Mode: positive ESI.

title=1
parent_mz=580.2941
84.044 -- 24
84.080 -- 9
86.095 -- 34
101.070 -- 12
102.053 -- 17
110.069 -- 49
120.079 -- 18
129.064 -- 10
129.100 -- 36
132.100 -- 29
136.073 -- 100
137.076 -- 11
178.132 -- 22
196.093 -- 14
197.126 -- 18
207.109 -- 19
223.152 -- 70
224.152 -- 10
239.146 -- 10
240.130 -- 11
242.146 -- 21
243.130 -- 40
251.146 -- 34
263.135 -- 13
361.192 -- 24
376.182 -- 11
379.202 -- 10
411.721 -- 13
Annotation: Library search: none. Formula: undetermined. Fragments with one fitting formula: 86.095 C5H12N+, 84.080 C5H10N+, 84.044 C4H6NO+. It comes off at 3.8 min.

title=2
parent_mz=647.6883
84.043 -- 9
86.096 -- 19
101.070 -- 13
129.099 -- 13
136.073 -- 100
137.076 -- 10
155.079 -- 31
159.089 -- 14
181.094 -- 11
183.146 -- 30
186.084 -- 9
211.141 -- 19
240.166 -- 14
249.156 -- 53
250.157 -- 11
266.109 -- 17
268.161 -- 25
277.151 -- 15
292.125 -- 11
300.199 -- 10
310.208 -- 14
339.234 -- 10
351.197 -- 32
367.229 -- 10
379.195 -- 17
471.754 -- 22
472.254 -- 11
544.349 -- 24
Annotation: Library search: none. Formula: undetermined. Fragments with one fitting formula: 86.096 C5H12N+, 84.043 C4H6NO+. It comes off at 3.8 min.

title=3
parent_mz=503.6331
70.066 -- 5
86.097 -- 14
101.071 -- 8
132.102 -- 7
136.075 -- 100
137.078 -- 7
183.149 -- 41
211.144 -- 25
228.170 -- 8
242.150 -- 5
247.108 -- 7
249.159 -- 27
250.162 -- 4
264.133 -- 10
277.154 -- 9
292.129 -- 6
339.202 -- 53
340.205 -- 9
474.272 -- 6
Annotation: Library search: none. Formula: undetermined. Fragments with one fitting formula: 101.071 C4H9N2O+, 86.097 C5H12N+. It comes off at 4.2 min.

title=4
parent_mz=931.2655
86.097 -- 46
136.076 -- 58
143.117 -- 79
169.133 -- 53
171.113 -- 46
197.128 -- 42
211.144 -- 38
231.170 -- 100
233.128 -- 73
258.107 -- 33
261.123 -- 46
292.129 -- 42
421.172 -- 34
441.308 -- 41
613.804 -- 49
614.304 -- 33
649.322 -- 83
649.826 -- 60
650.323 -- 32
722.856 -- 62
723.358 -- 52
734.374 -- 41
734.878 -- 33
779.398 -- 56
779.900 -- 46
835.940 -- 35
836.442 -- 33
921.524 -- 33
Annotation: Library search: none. Formula: undetermined. Fragments with one fitting formula: 136.076 C8H10NO+, 86.097 C5H12N+. It comes off at 4.9 min.

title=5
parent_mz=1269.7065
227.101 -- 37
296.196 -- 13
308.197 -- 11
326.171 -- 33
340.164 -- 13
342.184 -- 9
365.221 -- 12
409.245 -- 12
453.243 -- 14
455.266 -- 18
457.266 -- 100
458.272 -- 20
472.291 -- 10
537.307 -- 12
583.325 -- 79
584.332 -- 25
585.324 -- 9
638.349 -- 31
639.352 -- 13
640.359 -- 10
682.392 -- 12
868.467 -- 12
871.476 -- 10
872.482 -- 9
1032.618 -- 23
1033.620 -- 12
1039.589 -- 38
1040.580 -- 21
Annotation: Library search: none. Formula: undetermined. It comes off at 5.0 min.

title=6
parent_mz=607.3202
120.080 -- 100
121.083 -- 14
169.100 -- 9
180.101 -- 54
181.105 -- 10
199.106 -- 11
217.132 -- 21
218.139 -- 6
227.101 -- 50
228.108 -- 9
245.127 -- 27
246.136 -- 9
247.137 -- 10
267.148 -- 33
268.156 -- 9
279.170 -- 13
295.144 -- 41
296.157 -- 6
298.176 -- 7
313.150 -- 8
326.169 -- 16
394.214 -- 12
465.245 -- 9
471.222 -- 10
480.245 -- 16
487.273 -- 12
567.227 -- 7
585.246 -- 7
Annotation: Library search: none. Formula: undetermined. It comes off at 5.1 min.

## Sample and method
Source: Mus musculus
Acquired on: impact
Sample: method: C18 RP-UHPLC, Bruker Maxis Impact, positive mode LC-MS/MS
Tags: GNPS, Metabolomics, mus musculus
Accession: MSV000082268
